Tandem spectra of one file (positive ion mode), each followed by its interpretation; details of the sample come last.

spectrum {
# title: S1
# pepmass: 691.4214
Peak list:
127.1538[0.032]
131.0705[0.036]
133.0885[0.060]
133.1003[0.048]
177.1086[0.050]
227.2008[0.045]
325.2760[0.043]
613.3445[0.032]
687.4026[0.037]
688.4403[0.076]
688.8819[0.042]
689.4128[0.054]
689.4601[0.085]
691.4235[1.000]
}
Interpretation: Best ion formula, uncertain: C33H64NaO13+. Another ion of the same compound would help confirm this. RT 399 s.

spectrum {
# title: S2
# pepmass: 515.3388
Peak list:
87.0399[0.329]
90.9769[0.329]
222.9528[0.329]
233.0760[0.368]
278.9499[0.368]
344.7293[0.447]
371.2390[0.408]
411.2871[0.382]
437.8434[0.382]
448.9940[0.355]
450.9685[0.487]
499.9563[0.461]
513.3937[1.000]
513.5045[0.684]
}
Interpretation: Unknown. RT 602 s.

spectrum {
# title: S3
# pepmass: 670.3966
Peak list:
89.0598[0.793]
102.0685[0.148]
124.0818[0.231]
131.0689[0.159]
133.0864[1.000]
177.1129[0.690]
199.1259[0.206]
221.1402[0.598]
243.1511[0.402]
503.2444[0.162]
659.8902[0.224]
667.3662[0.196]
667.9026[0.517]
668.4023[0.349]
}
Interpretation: Best ion formula, uncertain: C31H60NO14+. This scan alone may not settle the call. RT 221 s.

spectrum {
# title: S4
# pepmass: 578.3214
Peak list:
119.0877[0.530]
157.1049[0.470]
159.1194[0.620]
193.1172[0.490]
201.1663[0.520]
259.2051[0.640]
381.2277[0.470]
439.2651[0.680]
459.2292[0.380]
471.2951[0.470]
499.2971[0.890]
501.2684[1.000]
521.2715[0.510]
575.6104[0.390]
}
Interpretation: No annotation. RT 328 s.

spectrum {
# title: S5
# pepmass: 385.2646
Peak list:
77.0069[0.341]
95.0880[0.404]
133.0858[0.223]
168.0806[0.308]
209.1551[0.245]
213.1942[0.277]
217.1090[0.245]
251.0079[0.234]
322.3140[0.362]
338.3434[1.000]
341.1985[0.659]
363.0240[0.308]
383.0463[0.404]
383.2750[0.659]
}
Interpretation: Best ion formula, uncertain: C27H33N2+. Some main peaks are unassigned, so the spectrum may be mixed. RT 582 s.

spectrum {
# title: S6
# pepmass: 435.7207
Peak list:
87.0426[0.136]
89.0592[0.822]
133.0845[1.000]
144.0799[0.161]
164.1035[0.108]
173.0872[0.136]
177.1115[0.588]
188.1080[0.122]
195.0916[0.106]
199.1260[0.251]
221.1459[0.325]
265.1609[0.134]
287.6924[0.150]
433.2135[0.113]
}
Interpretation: Fragments with one fitting formula: 144.0799 C10H10N+, 89.0592 C4H9O2+. Commonly read as 89.0592 (polyethylene glycol unit), though other structures fit. RT 197 s.

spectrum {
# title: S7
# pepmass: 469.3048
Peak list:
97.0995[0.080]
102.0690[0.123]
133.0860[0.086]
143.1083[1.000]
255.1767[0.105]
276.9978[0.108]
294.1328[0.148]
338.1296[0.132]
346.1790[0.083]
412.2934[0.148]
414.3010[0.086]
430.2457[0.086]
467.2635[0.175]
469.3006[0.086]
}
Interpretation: Unassigned. RT 255 s.

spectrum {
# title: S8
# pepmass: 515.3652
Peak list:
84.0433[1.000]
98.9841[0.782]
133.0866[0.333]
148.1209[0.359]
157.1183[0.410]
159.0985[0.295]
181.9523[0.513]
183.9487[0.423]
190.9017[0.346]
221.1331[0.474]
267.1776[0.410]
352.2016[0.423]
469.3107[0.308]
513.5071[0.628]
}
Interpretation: Unknown. RT 560 s.

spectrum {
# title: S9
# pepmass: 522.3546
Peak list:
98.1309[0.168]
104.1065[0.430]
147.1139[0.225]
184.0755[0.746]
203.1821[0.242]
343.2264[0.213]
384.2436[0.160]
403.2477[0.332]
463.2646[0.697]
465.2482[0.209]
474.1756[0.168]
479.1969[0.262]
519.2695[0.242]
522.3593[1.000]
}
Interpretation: Fragments with one fitting formula: 104.1065 C5H14NO+. Commonly read as 104.1065 (choline), though other structures fit. RT 359 s.

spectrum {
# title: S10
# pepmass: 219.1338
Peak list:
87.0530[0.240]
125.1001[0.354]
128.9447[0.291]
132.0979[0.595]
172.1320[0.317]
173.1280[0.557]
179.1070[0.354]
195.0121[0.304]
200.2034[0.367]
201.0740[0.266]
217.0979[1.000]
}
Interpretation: Ion C9H19N2O4+, likely [M+H]+ of C9H18N2O4; structure open. RT 48 s.

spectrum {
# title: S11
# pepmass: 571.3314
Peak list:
87.0432[0.163] [C4H7O2+]
89.0586[1.000] [C4H9O2+]
133.0847[0.885]
144.0733[0.135]
177.1121[0.516] [C8H17O4+]
178.1128[0.127]
188.1049[0.248]
210.1211[0.142]
221.1406[0.263]
232.1337[0.238]
243.1512[0.138]
254.1441[0.145]
265.1671[0.148]
560.8436[0.132]
}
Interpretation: Best ion formula, uncertain: C26H51O13+. This spectrum alone may not be enough to confirm it. RT 213 s.

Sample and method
Sample origin: Homo sapiens
Acquired on: maXis
Study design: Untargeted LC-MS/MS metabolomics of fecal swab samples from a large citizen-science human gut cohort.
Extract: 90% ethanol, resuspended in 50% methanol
Clinical group: healthy
Material: feces
Title: AmericanGut3K dataset
Repository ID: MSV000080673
